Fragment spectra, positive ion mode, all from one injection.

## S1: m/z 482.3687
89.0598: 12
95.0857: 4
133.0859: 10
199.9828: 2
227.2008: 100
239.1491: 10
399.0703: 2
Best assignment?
[M+NH4]+ of C24H48O8; a weak lead is CCCCCCCCCCCC(=O)OCCOCCOCCOCCOCCOCCO or something close to it. Class: Fatty Acyls. RT 10.7 min.
Peaks:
  239.1491 C10H23O6+
  227.2008 C14H27O2+
  133.0859 C6H13O3+
  89.0598 C4H9O2+
Chance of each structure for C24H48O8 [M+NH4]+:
  0.57 CCCCCCCCCCCC(=O)OCCOCCOCCOCCOCCOCCO
  0.43 not listed

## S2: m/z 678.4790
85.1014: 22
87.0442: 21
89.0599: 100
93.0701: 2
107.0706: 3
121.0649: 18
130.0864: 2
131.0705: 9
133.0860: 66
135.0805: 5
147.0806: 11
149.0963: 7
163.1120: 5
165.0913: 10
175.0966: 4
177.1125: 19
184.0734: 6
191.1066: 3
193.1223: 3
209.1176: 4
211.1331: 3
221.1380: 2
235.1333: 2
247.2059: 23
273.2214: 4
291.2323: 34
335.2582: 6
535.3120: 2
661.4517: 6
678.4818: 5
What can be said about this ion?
[M+NH4]+ of C35H64O11; a weak lead is CCCCCCCCCc1ccc(OCCOCCOCCOCCOCCOCCOCCOCCOCCOCCO)cc1 or something close to it. Class: Phenol ethers. RT 10.7 min.
Peaks:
  678.4818 precursor
  661.4517 C35H65O11+ (loss of NH3)
  335.2582 C21H35O3+
  291.2323 C19H31O2+
  247.2059 C17H27O+
  209.1176 C12H17O3+
  177.1125 C8H17O4+
  175.0966 C8H15O4+
  165.0913 C10H13O2+
  163.1120 C11H15O+
  149.0963 C10H13O+
  147.0806 C10H11O+
  135.0805 C9H11O+
  133.0860 C6H13O3+
  131.0705 C6H11O3+
  121.0649 C8H9O+
  89.0599 C4H9O2+
  87.0442 C4H7O2+
  85.1014 C6H13+
Chance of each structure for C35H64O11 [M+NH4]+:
  0.18 CCCCCCCCCc1ccc(OCCOCCOCCOCCOCCOCCOCCOCCOCCOCCO)cc1
  0.14 CCCCCCC(C)(C)c1ccc(OCCOCCOCCOCCOCCOCCOCCOCCOCCOCCO)cc1
  0.06 CC(C)CC(C)CC(C)c1ccc(OCCOCCOCCOCCOCCOCCOCCOCCOCCOCCO)cc1
  0.62 not listed

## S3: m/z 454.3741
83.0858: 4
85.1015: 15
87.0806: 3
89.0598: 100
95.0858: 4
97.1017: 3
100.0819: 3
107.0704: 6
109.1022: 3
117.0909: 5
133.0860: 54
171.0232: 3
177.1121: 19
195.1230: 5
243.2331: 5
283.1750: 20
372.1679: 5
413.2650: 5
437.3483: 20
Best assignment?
[M+NH4]+ of C23H48O7; a weak lead is CCCCCCCCCCCOCCOCCOCCOCCOCCOCCO or something close to it. Class: Organooxygen compounds. RT 10.7 min.
Peaks:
  437.3483 C23H49O7+ (loss of NH3)
  283.1750 C12H27O7+ (loss of C11H25N)
  195.1230 C8H19O5+
  177.1121 C8H17O4+
  133.0860 C6H13O3+
  117.0909 C6H13O2+
  107.0704 C4H11O3+
  95.0858 C7H11+
  89.0598 C4H9O2+
  85.1015 C6H13+
  83.0858 C6H11+
Chance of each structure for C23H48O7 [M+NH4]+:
  0.66 CCCCCCCCCCCOCCOCCOCCOCCOCCOCCO
  0.34 not listed

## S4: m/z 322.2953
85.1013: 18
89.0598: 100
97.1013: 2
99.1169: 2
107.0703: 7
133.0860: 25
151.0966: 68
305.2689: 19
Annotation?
[M+NH4]+ of C17H36O4; a weak lead is 2-[2-(2-undecoxyethoxy)ethoxy]ethanol, CCCCCCCCCCCOCCOCCOCCO or something close to it. Class: Organooxygen compounds. RT 10.7 min.
Peaks:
  305.2689 C17H37O4+ (loss of NH3)
  151.0966 C6H15O4+ (loss of C11H25N)
  107.0703 C4H11O3+
  85.1013 C6H13+
Chance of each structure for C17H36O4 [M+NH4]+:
  0.69 2-[2-(2-undecoxyethoxy)ethoxy]ethanol, CCCCCCCCCCCOCCOCCOCCO
  0.07 2-[2-[2-(9-methyldecoxy)ethoxy]ethoxy]ethanol, CC(C)CCCCCCCCOCCOCCOCCO
  0.24 not listed

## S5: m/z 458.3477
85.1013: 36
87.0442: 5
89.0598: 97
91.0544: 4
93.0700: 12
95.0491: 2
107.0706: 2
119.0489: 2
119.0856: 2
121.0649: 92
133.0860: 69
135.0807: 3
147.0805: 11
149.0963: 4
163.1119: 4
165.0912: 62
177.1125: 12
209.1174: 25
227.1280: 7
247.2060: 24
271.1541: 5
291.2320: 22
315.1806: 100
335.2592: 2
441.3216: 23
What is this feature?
[M+NH4]+ of C25H44O6; a weak lead is CCCCCCCCCc1ccc(OCCOCCOCCOCCOCCO)cc1 or something close to it. RT 10.7 min.
Peaks:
  441.3216 C25H45O6+ (loss of NH3)
  315.1806 C16H27O6+ (loss of C9H21N)
  271.1541 C14H23O5+ (loss of C11H25NO)
  247.2060 C17H27O+
  227.1280 C12H19O4+
  209.1174 C12H17O3+
  165.0912 C10H13O2+
  147.0805 C10H11O+
  121.0649 C8H9O+
  93.0700 C7H9+
  91.0544 C7H7+
  87.0442 C4H7O2+
  85.1013 C6H13+
Chance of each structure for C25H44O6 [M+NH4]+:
  0.28 CCCCCCC(C)(C)c1ccc(OCCOCCOCCOCCOCCO)cc1
  0.14 CCCCCCCCCc1ccc(OCCOCCOCCOCCOCCO)cc1
  0.58 not listed

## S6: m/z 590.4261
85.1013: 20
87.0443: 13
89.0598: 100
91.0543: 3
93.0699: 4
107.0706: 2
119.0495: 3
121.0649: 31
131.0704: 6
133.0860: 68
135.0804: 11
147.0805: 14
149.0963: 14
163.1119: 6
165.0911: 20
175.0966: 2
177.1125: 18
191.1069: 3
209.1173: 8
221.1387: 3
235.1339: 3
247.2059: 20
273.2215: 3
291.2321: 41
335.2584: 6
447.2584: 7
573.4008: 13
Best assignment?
[M+NH4]+ of C31H56O9; a weak lead is CCCCCCCCCc1ccc(OCCOCCOCCOCCOCCOCCOCCOCCO)cc1 or something close to it. Class: Phenol ethers. RT 10.7 min.
Peaks:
  573.4008 C31H57O9+ (loss of NH3)
  447.2584 C22H39O9+ (loss of C9H21N)
  291.2321 C19H31O2+
  247.2059 C17H27O+
  209.1173 C12H17O3+
  165.0911 C10H13O2+
  163.1119 C11H15O+
  149.0963 C10H13O+
  147.0805 C10H11O+
  135.0804 C9H11O+
  131.0704 C6H11O3+
  121.0649 C8H9O+
  87.0443 C4H7O2+
  85.1013 C6H13+
Chance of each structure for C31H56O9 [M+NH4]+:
  0.30 CCCCCCCCCc1ccc(OCCOCCOCCOCCOCCOCCOCCOCCO)cc1
  0.20 CCCCCCC(C)(C)c1ccc(OCCOCCOCCOCCOCCOCCOCCOCCO)cc1
  0.50 not listed

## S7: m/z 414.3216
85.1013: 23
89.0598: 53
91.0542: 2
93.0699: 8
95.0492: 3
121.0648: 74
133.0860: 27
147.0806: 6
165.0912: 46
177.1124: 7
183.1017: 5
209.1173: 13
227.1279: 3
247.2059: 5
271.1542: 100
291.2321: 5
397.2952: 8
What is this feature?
Likely formula C23H40O5 ([M+NH4]+, ion C23H44NO5+). RT 10.7 min.
Peaks:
  397.2952 C23H41O5+ (loss of NH3)
  271.1542 C14H23O5+ (loss of C9H21N)
  209.1173 C12H17O3+
  183.1017 C10H15O3+
  165.0912 C10H13O2+
  147.0806 C10H11O+
  121.0648 C8H9O+
  93.0699 C7H9+
  85.1013 C6H13+
Chance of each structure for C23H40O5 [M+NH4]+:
  0.30 CCCCCCC(C)(C)c1ccc(OCCOCCOCCOCCO)cc1
  0.70 not listed

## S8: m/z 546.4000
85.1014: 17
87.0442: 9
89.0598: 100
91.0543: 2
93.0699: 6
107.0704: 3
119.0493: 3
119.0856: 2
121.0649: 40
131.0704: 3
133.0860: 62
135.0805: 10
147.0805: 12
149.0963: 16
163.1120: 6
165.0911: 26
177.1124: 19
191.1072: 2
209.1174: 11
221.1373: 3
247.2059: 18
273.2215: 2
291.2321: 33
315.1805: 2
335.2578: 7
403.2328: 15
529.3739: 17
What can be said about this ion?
[M+NH4]+ of C29H52O8; a weak lead is CCCCCCCCCc1ccc(OCCOCCOCCOCCOCCOCCOCCO)cc1 or something close to it. Class: Benzene and substituted derivatives. RT 10.7 min.
Peaks:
  529.3739 C29H53O8+ (loss of NH3)
  403.2328 C20H35O8+ (loss of C9H21N)
  291.2321 C19H31O2+
  247.2059 C17H27O+
  209.1174 C12H17O3+
  165.0911 C10H13O2+
  163.1120 C11H15O+
  149.0963 C10H13O+
  147.0805 C10H11O+
  135.0805 C9H11O+
  121.0649 C8H9O+
  93.0699 C7H9+
  87.0442 C4H7O2+
  85.1014 C6H13+
Chance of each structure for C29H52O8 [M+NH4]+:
  0.22 CCCCCCCCCc1ccc(OCCOCCOCCOCCOCCOCCOCCO)cc1
  0.18 CCCCCCC(C)(C)c1ccc(OCCOCCOCCOCCOCCOCCOCCO)cc1
  0.60 not listed

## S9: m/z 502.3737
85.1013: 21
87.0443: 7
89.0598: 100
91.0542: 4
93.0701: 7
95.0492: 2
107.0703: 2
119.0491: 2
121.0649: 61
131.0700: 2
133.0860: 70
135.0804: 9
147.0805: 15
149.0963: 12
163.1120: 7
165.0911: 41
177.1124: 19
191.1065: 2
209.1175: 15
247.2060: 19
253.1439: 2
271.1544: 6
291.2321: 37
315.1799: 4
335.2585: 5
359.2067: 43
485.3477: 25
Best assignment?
[M+NH4]+ of C27H48O7; a weak lead is CCCCCCCCCc1ccc(OCCOCCOCCOCCOCCOCCO)cc1 or something close to it. Class: Benzene and substituted derivatives. RT 10.7 min.
Peaks:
  485.3477 C27H49O7+ (loss of NH3)
  359.2067 C18H31O7+ (loss of C9H21N)
  315.1799 C16H27O6+ (loss of C11H25NO)
  271.1544 C14H23O5+
  247.2060 C17H27O+
  209.1175 C12H17O3+
  165.0911 C10H13O2+
  163.1120 C11H15O+
  149.0963 C10H13O+
  147.0805 C10H11O+
  135.0804 C9H11O+
  121.0649 C8H9O+
  93.0701 C7H9+
  87.0443 C4H7O2+
  85.1013 C6H13+
Chance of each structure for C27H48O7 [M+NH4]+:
  0.21 CCCCCCC(C)(C)c1ccc(OCCOCCOCCOCCOCCOCCO)cc1
  0.14 CCCCCCCCCc1ccc(OCCOCCOCCOCCOCCOCCO)cc1
  0.65 not listed

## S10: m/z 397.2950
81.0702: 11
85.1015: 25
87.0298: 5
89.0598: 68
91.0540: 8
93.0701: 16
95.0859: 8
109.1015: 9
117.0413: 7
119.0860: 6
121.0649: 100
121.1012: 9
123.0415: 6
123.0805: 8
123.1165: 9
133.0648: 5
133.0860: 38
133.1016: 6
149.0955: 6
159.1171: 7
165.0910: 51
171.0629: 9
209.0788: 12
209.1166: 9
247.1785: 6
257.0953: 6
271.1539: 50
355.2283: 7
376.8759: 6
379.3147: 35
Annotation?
[M+H]+ of C23H40O5; a weak lead is nonoxynol 4, CCCCCCCCCc1ccc(OCCOCCOCCOCCO)cc1 or something close to it. RT 10.8 min.
Peaks:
  271.1539 C14H23O5+ (loss of C9H18)
  209.1166 C12H17O3+ (loss of C11H24O2)
  165.0910 C10H13O2+
  159.1171 C12H15+
  149.0955 C10H13O+
  133.1016 C10H13+
  133.0648 C9H9O+
  123.1165 C9H15+
  123.0805 C8H11O+
  121.1012 C9H13+
  121.0649 C8H9O+
  119.0860 C9H11+
  109.1015 C8H13+
  95.0859 C7H11+
  93.0701 C7H9+
  91.0540 C7H7+
  85.1015 C6H13+
  81.0702 C6H9+
Chance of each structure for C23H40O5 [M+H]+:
  0.25 CCCCCCC(C)(C)c1ccc(OCCOCCOCCOCCO)cc1
  0.19 nonoxynol 4, CCCCCCCCCc1ccc(OCCOCCOCCOCCO)cc1
  0.56 not listed

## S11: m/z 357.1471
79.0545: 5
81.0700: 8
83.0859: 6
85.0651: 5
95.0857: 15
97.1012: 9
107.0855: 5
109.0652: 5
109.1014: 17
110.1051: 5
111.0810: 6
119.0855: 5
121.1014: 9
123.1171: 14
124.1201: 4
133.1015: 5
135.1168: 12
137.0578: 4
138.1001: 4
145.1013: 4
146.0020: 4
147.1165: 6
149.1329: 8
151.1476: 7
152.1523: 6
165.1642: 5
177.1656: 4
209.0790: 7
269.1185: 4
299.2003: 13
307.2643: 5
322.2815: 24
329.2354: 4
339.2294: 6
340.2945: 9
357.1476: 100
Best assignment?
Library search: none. No confident formula. Low-mass fragments fit 165.1642 C12H21+, 149.1329 C11H17+, 147.1165 C11H15+, 145.1013 C11H13+, 135.1168 C10H15+, 133.1015 C10H13+, 123.1171 C9H15+, 121.1014 C9H13+, 119.0855 C9H11+, 111.0810 C7H11O+, 109.1014 C8H13+, 109.0652 C7H9O+, 107.0855 C8H11+, 97.1012 C7H13+, 95.0857 C7H11+, 85.0651 C5H9O+, 83.0859 C6H11+, 81.0700 C6H9+, 79.0545 C6H7+. RT 10.8 min.

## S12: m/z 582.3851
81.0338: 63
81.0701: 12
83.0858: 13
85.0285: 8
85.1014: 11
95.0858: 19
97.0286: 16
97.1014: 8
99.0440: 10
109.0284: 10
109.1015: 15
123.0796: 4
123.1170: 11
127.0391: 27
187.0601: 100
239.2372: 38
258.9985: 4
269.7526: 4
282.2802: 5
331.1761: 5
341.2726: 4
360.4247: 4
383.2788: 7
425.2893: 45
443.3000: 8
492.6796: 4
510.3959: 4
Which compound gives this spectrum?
[M+NH4]+ of C28H52O11; a weak lead is CCCCCCCCCCCCCCCC(=O)OC1C(O)C(COC(C)=O)OC(OCC(O)C(O)CO)C1O or something close to it. Class: Saccharolipids. RT 10.8 min.
Peaks:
  282.2802 C18H36NO+
  239.2372 C16H31O+
  187.0601 C8H11O5+
  127.0391 C6H7O3+
  123.1170 C9H15+
  109.1015 C8H13+
  109.0284 C6H5O2+
  99.0440 C5H7O2+
  97.1014 C7H13+
  97.0286 C5H5O2+
  95.0858 C7H11+
  85.1014 C6H13+
  85.0285 C4H5O2+
  83.0858 C6H11+
  81.0701 C6H9+
  81.0338 C5H5O+

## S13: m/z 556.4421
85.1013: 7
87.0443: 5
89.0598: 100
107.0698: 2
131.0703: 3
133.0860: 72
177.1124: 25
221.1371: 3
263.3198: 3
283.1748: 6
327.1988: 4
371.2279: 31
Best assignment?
Likely Octaethylene glycol monododecyl ether, CCCCCCCCCCCCOCCOCCOCCOCCOCCOCCOCCOCCO or a close isomer (C28H58O9, [M+NH4]+). Class: Organooxygen compounds. RT 10.8 min.
Peaks:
  371.2279 C16H35O9+ (loss of C12H27N)
  283.1748 C12H27O7+
  177.1124 C8H17O4+
  133.0860 C6H13O3+
  89.0598 C4H9O2+
  87.0443 C4H7O2+
  85.1013 C6H13+
Chance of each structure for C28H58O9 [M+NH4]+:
  0.74 Octaethylene glycol monododecyl ether, CCCCCCCCCCCCOCCOCCOCCOCCOCCOCCOCCOCCO
  0.26 not listed

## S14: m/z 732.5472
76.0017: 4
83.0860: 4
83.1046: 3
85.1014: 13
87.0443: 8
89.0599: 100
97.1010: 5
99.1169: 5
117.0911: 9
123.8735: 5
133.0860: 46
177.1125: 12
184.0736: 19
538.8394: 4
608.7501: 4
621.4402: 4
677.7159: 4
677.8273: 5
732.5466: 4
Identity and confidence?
[M+NH4]+ of C36H74O13; a weak lead is CCCCCCCCCCCCOCCOCCOCCOCCOCCOCCOCCOCCOCCOCCOCCOCCO or something close to it. Class: Organooxygen compounds. RT 10.8 min.
Peaks:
  732.5466 precursor
  184.0736 C9H12O4+•
  177.1125 C8H17O4+
  133.0860 C6H13O3+
  117.0911 C6H13O2+
  99.1169 C7H15+
  97.1010 C7H13+
  89.0599 C4H9O2+
  87.0443 C4H7O2+
  85.1014 C6H13+
Chance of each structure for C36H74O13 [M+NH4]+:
  0.52 CCCCCCCCCCCCOCCOCCOCCOCCOCCOCCOCCOCCOCCOCCOCCOCCO
  0.48 not listed

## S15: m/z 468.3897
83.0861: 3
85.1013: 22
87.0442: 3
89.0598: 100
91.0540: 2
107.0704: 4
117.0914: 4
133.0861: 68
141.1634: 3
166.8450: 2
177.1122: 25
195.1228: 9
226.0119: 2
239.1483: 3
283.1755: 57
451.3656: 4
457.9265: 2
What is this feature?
Likely formula C24H50O7 ([M+NH4]+, ion C24H54NO7+). Class: Organooxygen compounds. RT 10.8 min.
Peaks:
  283.1755 C12H27O7+ (loss of C12H27N)
  195.1228 C8H19O5+
  85.1013 C6H13+
Chance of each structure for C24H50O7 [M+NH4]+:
  0.38 Hexaethylene glycol monododecyl ether, CCCCCCCCCCCCOCCOCCOCCOCCOCCOCCO
  0.05 CCCCCCCCCCC(C)OCCOCCOCCOCCOCCOCCO (in silico)
  0.57 not listed

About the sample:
Source given for the study: environmental samples
Mass spectrometer: Q Exactive
Method: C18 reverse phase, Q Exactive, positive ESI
Extract: solid phase extraction (PPL), methanol
Material: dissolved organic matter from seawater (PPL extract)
Project: Lab ETNP 2017 and 2018
Tags: DOM, marine metabolomes
